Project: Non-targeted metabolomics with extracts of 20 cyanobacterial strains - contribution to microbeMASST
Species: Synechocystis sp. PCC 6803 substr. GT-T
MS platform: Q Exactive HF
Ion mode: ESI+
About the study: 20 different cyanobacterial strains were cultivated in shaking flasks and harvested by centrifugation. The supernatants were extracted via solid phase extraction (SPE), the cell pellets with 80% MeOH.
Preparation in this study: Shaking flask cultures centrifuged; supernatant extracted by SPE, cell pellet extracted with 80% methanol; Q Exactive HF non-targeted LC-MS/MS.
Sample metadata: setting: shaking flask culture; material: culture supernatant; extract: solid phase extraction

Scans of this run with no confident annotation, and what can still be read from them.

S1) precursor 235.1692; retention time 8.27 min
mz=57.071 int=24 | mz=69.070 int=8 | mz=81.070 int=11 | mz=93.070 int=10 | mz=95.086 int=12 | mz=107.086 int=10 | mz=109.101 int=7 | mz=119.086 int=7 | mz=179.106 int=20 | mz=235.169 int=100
[M+H]+ of C15H22O2; probably 3,5-Ditert-butyl-4-hydroxybenzaldehyde, CC(C)(C)c1cc(C=O)cc(C(C)(C)C)c1O or a near isomer. Confidence 0.75.
Possible structures for C15H22O2 [M+H]+ (probability): 3,5-Ditert-butyl-4-hydroxybenzaldehyde, CC(C)(C)c1cc(C=O)cc(C(C)(C)C)c1O (37%); 3,5-Di-tert-butylsalicylaldehyde, CC(C)(C)c1cc(C=O)c(O)c(C(C)(C)C)c1 (9%); something else (54%)
Fragment ions: 235.169 = C15H23O2+ precursor; 179.106 = C11H15O2+; 119.086 = C9H11+; 109.101 = C8H13+; 107.086 = C8H11+; 95.086 = C7H11+; 93.070 = C7H9+; 81.070 = C6H9+; 69.070 = C5H9+; 57.071 = C4H9+

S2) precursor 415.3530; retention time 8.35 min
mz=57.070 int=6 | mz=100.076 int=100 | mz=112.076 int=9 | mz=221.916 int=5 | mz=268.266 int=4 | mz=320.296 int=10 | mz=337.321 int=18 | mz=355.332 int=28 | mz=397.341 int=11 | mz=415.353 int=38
Tentative composition C23H47N2O4+. Confidence 0.82.
Fragment ions: 415.353 = C23H47N2O4+ precursor; 320.296 = C21H38NO+; 112.076 = C6H10NO+; 100.076 = C5H10NO+; 57.070 = C4H9+

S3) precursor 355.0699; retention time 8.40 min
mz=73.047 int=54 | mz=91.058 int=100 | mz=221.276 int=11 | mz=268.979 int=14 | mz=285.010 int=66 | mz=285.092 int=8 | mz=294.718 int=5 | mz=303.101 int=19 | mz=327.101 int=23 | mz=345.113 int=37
Likely siloxane background ion. Confidence 0.95.

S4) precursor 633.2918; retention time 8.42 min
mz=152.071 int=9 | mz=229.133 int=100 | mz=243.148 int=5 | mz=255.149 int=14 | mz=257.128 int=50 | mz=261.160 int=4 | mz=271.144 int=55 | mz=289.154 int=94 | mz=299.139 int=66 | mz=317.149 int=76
Ion formula C34H41N4O8+; adduct and structure open. This ion alone may not settle the call.

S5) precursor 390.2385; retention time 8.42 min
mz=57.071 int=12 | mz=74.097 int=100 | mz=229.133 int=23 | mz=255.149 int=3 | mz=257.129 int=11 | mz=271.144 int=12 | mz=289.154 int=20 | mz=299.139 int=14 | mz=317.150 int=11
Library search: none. Formula candidates: C21H32N3O4+ (66% of fragment height); C17H38NNaO5P+ (74% of fragment height). If right, neutral C21H31N3O4, [M+H]+. Under C21H32N3O4+: assigned ions: 317.150 C17H21N2O4+, 289.154 C16H21N2O3+, 271.144 C16H19N2O2+, 257.129 C15H17N2O2+, 229.133 C14H17N2O+, 74.097 C4H12N+, 57.071 C4H9+.

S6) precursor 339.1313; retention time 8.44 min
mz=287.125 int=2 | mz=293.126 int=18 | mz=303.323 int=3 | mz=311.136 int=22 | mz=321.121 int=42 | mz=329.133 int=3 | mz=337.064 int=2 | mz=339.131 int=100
Likely formula C17H20N2O4 ([M+Na]+, ion C17H20N2NaO4+). Class: Tetrapyrroles and derivatives. This ion alone may not settle the call. Confidence 0.80.
Fragment ions: 339.131 = C17H20N2NaO4+ precursor; 321.121 = C17H18N2NaO3+; 311.136 = C16H20N2NaO3+; 293.126 = C16H18N2NaO2+

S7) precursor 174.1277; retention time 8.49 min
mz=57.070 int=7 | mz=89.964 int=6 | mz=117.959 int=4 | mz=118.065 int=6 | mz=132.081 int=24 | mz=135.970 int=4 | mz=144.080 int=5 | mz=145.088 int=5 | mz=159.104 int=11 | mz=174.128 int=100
Tentatively 2,2,4-Trimethyl-1,2-dihydroquinoline, CC1=CC(C)(C)Nc2ccccc21 (C12H15N, [M+H]+). Confidence 0.59.
Possible structures for C12H15N [M+H]+ (probability): 2,2,4-Trimethyl-1,2-dihydroquinoline, CC1=CC(C)(C)Nc2ccccc21 (59%); 3-tert-butyl-1H-indole, CC(C)(C)c1c[nH]c2ccccc12 (6%); 2-tert-butyl-3H-indole, CC(C)(C)C1=Nc2ccccc2C1 (4%); something else (31%)
Fragment ions: 174.128 = C12H16N+ precursor; 145.088 = C10H11N+•; 144.080 = C10H10N+; 132.081 = C9H10N+; 118.065 = C8H8N+; 57.070 = C4H9+

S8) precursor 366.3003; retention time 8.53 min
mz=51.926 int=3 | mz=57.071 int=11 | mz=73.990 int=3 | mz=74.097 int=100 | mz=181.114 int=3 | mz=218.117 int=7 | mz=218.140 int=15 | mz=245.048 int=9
Likely formula C22H39NO3 ([M+H]+, ion C22H40NO3+). Confidence 0.70.
Fragment ions: 74.097 = C4H12N+; 57.071 = C4H9+

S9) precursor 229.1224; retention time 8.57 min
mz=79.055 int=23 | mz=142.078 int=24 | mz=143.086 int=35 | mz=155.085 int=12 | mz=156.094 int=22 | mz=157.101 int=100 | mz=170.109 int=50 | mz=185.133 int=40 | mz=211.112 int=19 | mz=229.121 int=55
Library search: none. Formula: undetermined. Neutral losses: H2O to 211.112, CO2 to 185.133. By mass alone: 157.101 C12H13+, 143.086 C11H11+, 79.055 C6H7+.

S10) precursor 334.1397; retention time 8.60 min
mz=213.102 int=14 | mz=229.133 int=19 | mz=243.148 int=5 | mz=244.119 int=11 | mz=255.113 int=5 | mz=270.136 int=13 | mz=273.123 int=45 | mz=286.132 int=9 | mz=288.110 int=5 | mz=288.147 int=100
Likely formula C16H19N3O5 ([M+H]+, ion C16H20N3O5+).

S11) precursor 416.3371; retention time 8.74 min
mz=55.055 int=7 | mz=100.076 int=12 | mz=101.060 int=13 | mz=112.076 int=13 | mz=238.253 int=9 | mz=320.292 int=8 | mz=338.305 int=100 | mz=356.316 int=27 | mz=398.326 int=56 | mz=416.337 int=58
Likely formula C23H45NO5 ([M+H]+, ion C23H46NO5+).

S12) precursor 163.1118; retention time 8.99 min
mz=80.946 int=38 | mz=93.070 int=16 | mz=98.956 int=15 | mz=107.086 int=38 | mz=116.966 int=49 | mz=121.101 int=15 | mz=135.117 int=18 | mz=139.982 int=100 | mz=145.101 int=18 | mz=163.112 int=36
Tentative composition C11H15O+. Much of the strong signal is not assigned to this ion.

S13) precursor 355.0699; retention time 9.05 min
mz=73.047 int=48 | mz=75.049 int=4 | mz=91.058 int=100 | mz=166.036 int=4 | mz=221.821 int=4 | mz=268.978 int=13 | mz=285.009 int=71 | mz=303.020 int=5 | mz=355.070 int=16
Likely siloxane background ion. Confidence 0.95.

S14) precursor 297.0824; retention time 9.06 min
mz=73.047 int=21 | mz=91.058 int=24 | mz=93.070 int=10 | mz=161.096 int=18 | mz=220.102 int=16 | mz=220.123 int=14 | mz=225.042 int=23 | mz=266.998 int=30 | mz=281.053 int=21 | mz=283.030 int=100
Likely iron adduct ion: FeC10H25O4S+. Confidence 0.68.

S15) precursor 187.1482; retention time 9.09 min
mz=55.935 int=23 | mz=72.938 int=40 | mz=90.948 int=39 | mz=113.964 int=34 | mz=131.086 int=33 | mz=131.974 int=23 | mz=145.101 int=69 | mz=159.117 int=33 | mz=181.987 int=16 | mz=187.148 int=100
Ion formula C14H19+; adduct and structure open. This scan alone may not settle the call.

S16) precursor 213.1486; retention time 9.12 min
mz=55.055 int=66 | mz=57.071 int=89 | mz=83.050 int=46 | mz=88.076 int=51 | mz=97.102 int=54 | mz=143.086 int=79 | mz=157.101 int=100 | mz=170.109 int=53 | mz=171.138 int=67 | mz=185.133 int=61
Ion formula C12H21O3+; adduct and structure open. Confidence 0.99.
Fragment ions: 171.138 = C10H19O2+; 143.086 = C11H11+; 97.102 = C7H13+; 83.050 = C5H7O+; 57.071 = C4H9+; 55.055 = C4H7+

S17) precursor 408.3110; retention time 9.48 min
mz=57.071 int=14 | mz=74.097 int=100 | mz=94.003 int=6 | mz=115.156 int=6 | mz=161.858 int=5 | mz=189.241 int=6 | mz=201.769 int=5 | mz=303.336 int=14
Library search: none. Formula candidates: C24H42NO4+ (34% of fragment height). By mass alone: 74.097 C4H12N+.

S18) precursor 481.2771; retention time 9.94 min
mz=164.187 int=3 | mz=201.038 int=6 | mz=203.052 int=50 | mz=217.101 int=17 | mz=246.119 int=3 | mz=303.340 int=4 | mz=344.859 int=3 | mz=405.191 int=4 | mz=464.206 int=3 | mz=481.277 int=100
Likely formula C24H42O8 ([M+Na]+, ion C24H42NaO8+). This scan alone may not settle the call. Confidence 0.88.
Fragment ions: 481.277 = C24H42NaO8+ precursor; 217.101 = C17H13+; 203.052 = C6H12NaO6+; 201.038 = C6H10NaO6+

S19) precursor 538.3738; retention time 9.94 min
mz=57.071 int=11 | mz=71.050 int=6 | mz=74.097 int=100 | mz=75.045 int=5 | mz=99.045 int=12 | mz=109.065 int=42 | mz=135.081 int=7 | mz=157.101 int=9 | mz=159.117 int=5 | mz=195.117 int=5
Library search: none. Formula candidates: C30H52NO7+ (64% of fragment height). If right, neutral C30H51NO7, [M+H]+. Under C30H52NO7+: fragments: 195.117 C15H15+, 159.117 C12H15+, 157.101 C12H13+, 135.081 C9H11O+, 109.065 C7H9O+, 99.045 C5H7O2+, 75.045 C3H7O2+, 74.097 C4H12N+, 71.050 C4H7O+, 57.071 C4H9+.

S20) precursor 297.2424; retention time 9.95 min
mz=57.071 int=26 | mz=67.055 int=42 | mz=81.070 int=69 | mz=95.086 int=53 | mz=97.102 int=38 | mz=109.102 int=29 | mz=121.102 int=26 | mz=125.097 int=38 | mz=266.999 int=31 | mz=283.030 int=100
Ion formula C18H33O3+; adduct and structure open. Confidence 1.00.
Fragment ions: 125.097 = C8H13O+; 121.102 = C9H13+; 109.102 = C8H13+; 97.102 = C7H13+; 95.086 = C7H11+; 81.070 = C6H9+; 67.055 = C5H7+; 57.071 = C4H9+

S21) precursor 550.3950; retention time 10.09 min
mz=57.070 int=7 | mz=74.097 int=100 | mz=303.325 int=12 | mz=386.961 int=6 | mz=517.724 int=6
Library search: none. Formula candidates: C28H56NO9+ (60% of fragment height). By mass alone: 74.097 C4H12N+, 57.070 C4H9+.

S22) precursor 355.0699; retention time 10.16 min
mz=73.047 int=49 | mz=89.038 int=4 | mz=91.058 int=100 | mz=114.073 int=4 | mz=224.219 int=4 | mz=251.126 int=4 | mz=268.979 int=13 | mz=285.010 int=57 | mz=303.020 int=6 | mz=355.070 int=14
Likely siloxane background ion. Confidence 0.95.

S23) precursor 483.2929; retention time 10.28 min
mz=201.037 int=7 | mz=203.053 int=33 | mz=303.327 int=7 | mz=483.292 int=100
Likely formula C24H44O8 ([M+Na]+, ion C24H44NaO8+). This scan alone may not settle the call. Confidence 0.92.
Fragment ions: 483.292 = C24H44NaO8+ precursor; 203.053 = C6H12NaO6+; 201.037 = C6H10NaO6+

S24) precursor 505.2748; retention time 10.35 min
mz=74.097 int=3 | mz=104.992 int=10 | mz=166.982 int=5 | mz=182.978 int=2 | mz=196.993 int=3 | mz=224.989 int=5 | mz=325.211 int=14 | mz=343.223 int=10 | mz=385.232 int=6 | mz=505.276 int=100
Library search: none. Formula: undetermined. Neutral losses: C6H10O5 to 343.223, C6H12O6 to 325.211. By mass alone: 74.097 C4H12N+.

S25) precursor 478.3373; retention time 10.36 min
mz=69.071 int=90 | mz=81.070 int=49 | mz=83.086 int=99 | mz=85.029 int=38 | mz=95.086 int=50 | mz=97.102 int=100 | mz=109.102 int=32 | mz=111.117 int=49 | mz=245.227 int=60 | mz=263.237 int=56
Tentative composition C24H48NO8+. This ion alone may not settle the call. Confidence 0.60.
Fragment ions: 245.227 = C18H29+; 111.117 = C8H15+; 109.102 = C8H13+; 97.102 = C7H13+; 95.086 = C7H11+; 85.029 = C4H5O2+; 83.086 = C6H11+; 81.070 = C6H9+; 69.071 = C5H9+

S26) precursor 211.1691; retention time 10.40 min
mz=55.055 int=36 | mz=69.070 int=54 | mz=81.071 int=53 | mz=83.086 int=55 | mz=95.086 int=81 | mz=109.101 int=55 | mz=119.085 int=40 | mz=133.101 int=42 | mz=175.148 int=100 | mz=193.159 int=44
Probably FA 13:1;O, C13H24O3, as [M+H-H2O]+. Confidence 0.74.
Fragment ions: 193.159 = C13H21O+; 175.148 = C13H19+; 133.101 = C10H13+; 109.101 = C8H13+; 95.086 = C7H11+; 83.086 = C6H11+; 81.071 = C6H9+; 69.070 = C5H9+; 55.055 = C4H7+

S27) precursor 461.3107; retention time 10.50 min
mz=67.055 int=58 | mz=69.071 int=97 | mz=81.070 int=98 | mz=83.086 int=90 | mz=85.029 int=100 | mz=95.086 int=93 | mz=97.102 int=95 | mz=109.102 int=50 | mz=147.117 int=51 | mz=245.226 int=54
Tentative composition C24H45O8+. Confidence 0.89.
Fragment ions: 245.226 = C18H29+; 147.117 = C11H15+; 109.102 = C8H13+; 97.102 = C7H13+; 95.086 = C7H11+; 85.029 = C4H5O2+; 83.086 = C6H11+; 81.070 = C6H9+; 69.071 = C5H9+; 67.055 = C5H7+

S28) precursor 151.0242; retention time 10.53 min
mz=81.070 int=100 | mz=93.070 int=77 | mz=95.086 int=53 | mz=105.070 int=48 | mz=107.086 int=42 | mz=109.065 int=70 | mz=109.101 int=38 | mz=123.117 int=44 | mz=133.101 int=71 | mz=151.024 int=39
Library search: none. Formula: undetermined.

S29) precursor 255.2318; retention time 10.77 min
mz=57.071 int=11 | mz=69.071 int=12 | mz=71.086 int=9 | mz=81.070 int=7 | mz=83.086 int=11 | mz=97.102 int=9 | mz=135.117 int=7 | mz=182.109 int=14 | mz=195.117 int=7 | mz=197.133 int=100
Ion formula C16H31O2+; adduct and structure open. Much of the strong signal is not assigned to this ion.

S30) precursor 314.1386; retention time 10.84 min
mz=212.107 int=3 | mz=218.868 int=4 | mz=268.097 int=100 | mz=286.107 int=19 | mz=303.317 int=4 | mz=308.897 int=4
Likely Coumarin 314, CCOC(=O)c1cc2cc3c4c(c2oc1=O)CCCN4CCC3 (C18H19NO4, [M+H]+). Class: Coumarins and derivatives. Confidence 0.89.
Possible structures for C18H19NO4 [M+H]+ (probability): Coumarin 314, CCOC(=O)c1cc2cc3c4c(c2oc1=O)CCCN4CCC3 (89%); something else (11%)
Fragment ions: 286.107 = C16H16NO4+; 268.097 = C16H14NO3+
